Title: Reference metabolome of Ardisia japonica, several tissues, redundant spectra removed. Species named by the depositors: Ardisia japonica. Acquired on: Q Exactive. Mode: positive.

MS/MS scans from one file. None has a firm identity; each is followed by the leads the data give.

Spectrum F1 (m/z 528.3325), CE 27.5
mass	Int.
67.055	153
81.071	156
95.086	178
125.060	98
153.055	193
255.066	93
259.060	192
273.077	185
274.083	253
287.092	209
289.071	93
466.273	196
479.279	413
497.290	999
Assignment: Precursor loses CH5N to 497.290. Small ions: 153.055 C8H9O3+, 125.060 C7H9O2+, 95.086 C7H11+.

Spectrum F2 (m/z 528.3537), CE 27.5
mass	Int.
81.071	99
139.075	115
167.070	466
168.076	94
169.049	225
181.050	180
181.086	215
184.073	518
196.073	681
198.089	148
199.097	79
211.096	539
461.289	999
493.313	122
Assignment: Small ions: 167.070 C9H11O3+.

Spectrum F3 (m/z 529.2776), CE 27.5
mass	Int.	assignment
67.055	56	C5H7+
79.055	40	C6H7+
81.071	90	C6H9+
83.087	24
87.045	28	C4H7O2+
89.060	33
91.055	30	C7H7+
93.071	50	C7H9+
95.050	26	C6H7O+
95.086	39	C7H11+
107.086	25	C8H11+
195.004	28
449.288	38
529.277	999	C28H42NaO8+ (precursor)
Assignment: Ion formula probably C28H42NaO8+.

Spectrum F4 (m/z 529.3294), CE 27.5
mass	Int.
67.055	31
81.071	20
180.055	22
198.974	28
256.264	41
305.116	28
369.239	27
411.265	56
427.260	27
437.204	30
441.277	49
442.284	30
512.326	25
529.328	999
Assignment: Unassigned.

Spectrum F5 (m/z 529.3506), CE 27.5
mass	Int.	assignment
67.055	84	C5H7+
80.024	139
81.071	70	C6H9+
123.042	245	C5H8NaO2+
166.096	109
263.126	74	C13H20NaO4+
304.164	121	C16H25NaO4+•
317.173	109	C17H26NaO4+
369.240	142	C22H34NaO3+
411.288	146	C25H40NaO3+
442.305	56	C26H43NaO4+•
511.340	117	C30H48NaO5+ (H2O lost)
512.348	143	C30H49NaO5+•
529.349	999	C30H50NaO6+ (precursor)
Assignment: Ion formula probably C30H50NaO6+.
Chance of each structure for C30H50O6 [M+Na]+: Gymnemagenin, CC1(C)CC2C3=CCC4C5(C)CCC(O)C(C)(CO)C5CCC4(C)C3(C)CC(O)C2(CO)C(O)C1O, p=0.10 | none of these, p=0.90

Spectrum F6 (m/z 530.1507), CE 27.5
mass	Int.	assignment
81.034	52	C5H5O+
85.029	52	C4H5O2+
97.029	262	C5H5O2+
109.029	37
140.047	57
147.044	37
153.018	36
181.049	999	C9H9O4+
199.060	64	C9H11O5+
202.107	55	C9H16NO4+
209.045	64	C10H9O5+
325.091	51	C15H17O8+
337.128	36
343.101	52	C15H19O9+
Assignment: Tentatively COc1cc(C(=O)OCC2OC(OC(=O)c3cc(O)c(O)c(O)c3)C(O)C(O)C2O)cc(OC)c1O or a related isomer (C22H24O14, [M+NH4]+).
Chance of each structure for C22H24O14 [M+NH4]+: COc1cc(C(=O)OCC2OC(OC(=O)c3cc(O)c(O)c(O)c3)C(O)C(O)C2O)cc(OC)c1O, p=0.40 | COc1cc(C(=O)OCC2OC(Oc3c(O)cc(C(=O)O)cc3O)C(O)C(O)C2O)cc(OC)c1O (in silico), p=0.06 | COc1cc(C(=O)OCC2OC(Oc3cc(C(=O)O)cc(O)c3O)C(O)C(O)C2O)cc(OC)c1O (in silico), p=0.04 | none of these, p=0.50

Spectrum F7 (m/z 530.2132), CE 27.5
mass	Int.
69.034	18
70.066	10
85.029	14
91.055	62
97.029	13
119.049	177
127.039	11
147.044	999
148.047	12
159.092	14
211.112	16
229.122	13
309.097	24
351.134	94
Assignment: Small ions: 91.055 C7H7+. Formula candidates: C26H32N3O9+ (score 0.45, explains 93%).

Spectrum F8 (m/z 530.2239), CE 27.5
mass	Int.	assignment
69.034	74	C4H5O+
85.029	291	C4H5O2+
97.029	79	C5H5O2+
127.039	82	C6H7O3+
137.060	999	C8H9O2+
143.086	65	C11H11+
145.050	155	C6H9O4+
147.044	64	C9H7O2+
149.060	64	C9H9O2+
163.060	66	C6H11O5+
171.080	69	C12H11O+
174.068	91
189.091	586	C12H13O2+
285.112	49	C17H17O4+
Assignment: Ion formula probably C24H36NO12+.
